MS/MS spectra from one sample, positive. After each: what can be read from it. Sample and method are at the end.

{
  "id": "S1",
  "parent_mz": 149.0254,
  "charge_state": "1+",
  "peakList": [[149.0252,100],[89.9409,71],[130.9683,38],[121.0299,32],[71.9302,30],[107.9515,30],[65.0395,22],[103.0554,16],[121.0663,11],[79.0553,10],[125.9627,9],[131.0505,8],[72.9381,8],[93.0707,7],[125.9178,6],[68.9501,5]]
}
Mass differences fit CO to 121.0299. No formula scored well. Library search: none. Retention time: 2.8 min.

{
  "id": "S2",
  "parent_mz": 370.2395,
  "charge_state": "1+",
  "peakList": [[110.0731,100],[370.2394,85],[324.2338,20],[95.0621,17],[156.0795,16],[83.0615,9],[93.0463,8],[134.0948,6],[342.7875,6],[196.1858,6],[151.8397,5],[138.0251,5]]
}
Mass differences fit CH2O2 to 324.2338. Candidate ion formulas, none certain: C23H32NO3+ (score 0.42, explains 36%). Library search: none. Retention time: 3.7 min.

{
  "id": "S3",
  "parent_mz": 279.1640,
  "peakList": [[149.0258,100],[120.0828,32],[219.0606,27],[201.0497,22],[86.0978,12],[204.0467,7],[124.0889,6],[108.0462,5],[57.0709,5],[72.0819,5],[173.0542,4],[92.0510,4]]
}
Tentative composition C12H24NO6+. What was isolated is the M+1 isotope of that ion. Retention time: 4.2 min.

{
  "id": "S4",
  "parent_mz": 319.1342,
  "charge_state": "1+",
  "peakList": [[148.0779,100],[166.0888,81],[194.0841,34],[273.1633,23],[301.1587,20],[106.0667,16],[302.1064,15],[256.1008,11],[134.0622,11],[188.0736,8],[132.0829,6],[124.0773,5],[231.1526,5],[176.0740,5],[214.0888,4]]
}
Mass differences fit NH3 to 302.1064. No formula scored well. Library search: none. Retention time: 4.7 min.

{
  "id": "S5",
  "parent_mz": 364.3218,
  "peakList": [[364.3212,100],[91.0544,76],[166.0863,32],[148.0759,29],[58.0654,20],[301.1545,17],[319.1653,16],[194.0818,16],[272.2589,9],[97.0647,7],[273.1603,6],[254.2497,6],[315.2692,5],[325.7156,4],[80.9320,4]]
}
The ion is C23H42NO2+. Retention time: 4.9 min.
Chance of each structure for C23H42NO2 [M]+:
  benzoxonium chloride, CCCCCCCCCCCC[N+](CCO)(CCO)Cc1ccccc1, p=0.30
  other, p=0.70
Peak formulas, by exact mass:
  364.3212: precursor
  315.2692: C22H35O+ (CH7NO lost)
  272.2589: C16H34NO2+ (C7H8 lost)
  166.0863: C9H12NO2+ (C14H30 lost)
  148.0759: C9H10NO+
  97.0647: C6H9O+
  91.0544: C7H7+
  58.0654: C3H8N+

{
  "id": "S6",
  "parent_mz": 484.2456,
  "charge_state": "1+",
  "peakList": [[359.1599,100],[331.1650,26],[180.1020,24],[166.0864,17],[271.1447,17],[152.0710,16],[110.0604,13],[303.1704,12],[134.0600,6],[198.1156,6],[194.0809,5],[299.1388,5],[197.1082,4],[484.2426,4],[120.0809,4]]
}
C26H34N3O6+; most likely C26H33N3O6 as [M+H]+. No structure assigned. Retention time: 5.2 min.
Peak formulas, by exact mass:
  484.2426: precursor
  359.1599: C19H23N2O5+ (C7H11NO lost)
  331.1650: C18H23N2O4+ (C8H11NO2 lost)
  303.1704: C17H23N2O3+ (C9H11NO3 lost)
  299.1388: C17H19N2O3+ (C9H15NO3 lost)
  271.1447: C16H19N2O2+
  197.1082: C13H13N2+
  194.0809: C10H12NO3+
  180.1020: C10H14NO2+
  166.0864: C9H12NO2+
  152.0710: C8H10NO2+
  134.0600: C8H8NO+
  120.0809: C8H10N+
  110.0604: C6H8NO+

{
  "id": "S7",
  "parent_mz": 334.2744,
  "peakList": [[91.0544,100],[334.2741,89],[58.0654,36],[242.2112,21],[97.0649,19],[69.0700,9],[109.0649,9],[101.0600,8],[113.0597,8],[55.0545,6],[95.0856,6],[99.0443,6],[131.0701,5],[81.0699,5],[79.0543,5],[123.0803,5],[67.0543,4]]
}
C21H36NO2+; most likely C21H36NO2 as [M]+. No structure assigned. A better scan would help confirm this. Retention time: 5.3 min.
Chance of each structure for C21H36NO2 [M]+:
  C[N+](C)(CCCCCCCCCCCC(=O)O)Cc1ccccc1 (in silico), p=0.14
  other, p=0.86
Peak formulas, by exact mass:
  334.2741: precursor
  242.2112: C14H28NO2+ (C7H8 lost)
  123.0803: C8H11O+
  113.0597: C6H9O2+
  109.0649: C7H9O+
  101.0600: C5H9O2+
  99.0443: C5H7O2+
  97.0649: C6H9O+
  95.0856: C7H11+
  91.0544: C7H7+
  81.0699: C6H9+
  79.0543: C6H7+
  69.0700: C5H9+
  67.0543: C5H7+
  58.0654: C3H8N+
  55.0545: C4H7+

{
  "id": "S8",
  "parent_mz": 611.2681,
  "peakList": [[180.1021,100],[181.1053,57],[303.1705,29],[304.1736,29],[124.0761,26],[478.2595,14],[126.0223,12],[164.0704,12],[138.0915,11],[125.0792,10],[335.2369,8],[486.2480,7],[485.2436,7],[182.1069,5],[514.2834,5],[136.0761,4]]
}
C26H47N2O10S2+; most likely C26H43NO10S2 as [M+NH4]+. No structure assigned. A better scan would help confirm this. Retention time: 5.3 min.
Peak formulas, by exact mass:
  514.2834: C26H44NO7S+ (H3NO3S lost)
  485.2436: C21H41O10S+ (C5H6N2S lost)
  304.1736: C18H26NOS+
  303.1705: C17H23N2O3+
  181.1053: C11H17S+
  180.1021: C10H14NO2+
  164.0704: C9H10NO2+
  138.0915: C8H12NO+
  136.0761: C8H10NO+
  126.0223: C2H8NO3S+
  124.0761: C7H10NO+

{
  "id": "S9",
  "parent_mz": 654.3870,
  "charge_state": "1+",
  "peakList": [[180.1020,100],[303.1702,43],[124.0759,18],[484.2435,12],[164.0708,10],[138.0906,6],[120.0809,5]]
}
Small ions: 124.0759 C7H10NO+, 120.0809 C8H10N+. No formula scored well. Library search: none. Retention time: 5.3 min.

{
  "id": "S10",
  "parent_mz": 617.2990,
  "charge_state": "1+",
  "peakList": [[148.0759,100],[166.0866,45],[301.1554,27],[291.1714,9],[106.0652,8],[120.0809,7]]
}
Tentative composition C34H41N4O7+. A better scan would help confirm this. Retention time: 5.8 min.
Peak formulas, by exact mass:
  301.1554: C17H21N2O3+
  291.1714: C16H23N2O3+
  166.0866: C9H12NO2+
  148.0759: C9H10NO+
  120.0809: C8H10N+
  106.0652: C7H8N+

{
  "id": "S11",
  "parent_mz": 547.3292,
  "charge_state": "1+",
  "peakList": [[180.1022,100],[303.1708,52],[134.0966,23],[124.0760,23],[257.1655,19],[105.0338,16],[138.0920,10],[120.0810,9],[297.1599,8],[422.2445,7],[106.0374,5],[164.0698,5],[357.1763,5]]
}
Tentative composition C32H43N4O4+. Retention time: 5.9 min.
Peak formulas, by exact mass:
  422.2445: C25H32N3O3+ (C7H11NO lost)
  303.1708: C17H23N2O3+
  297.1599: C18H21N2O2+
  257.1655: C16H21N2O+
  180.1022: C10H14NO2+
  164.0698: C9H10NO2+
  138.0920: C8H12NO+
  134.0966: C9H12N+
  124.0760: C7H10NO+
  120.0810: C8H10N+
  105.0338: C7H5O+

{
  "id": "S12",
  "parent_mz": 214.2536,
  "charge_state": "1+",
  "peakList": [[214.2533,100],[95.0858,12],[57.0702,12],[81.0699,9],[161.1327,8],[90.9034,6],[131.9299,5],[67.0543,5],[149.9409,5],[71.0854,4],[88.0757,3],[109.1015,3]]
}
The ion is C14H32N+. Retention time: 6.1 min.

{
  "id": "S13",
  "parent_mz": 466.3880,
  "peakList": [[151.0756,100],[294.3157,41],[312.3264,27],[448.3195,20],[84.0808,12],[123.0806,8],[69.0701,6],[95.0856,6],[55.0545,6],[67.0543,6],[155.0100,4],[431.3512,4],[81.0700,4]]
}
Small ions: 123.0806 C8H11O+, 95.0856 C7H11+, 84.0808 C5H10N+, 69.0701 C5H9+, 67.0543 C5H7+, 55.0545 C4H7+. Candidate ion formulas, none certain: C28H52NO4+ (score 0.31, explains 83%). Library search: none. Retention time: 8.2 min.

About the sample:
Species: Mus musculus
MS platform: Q Exactive
Data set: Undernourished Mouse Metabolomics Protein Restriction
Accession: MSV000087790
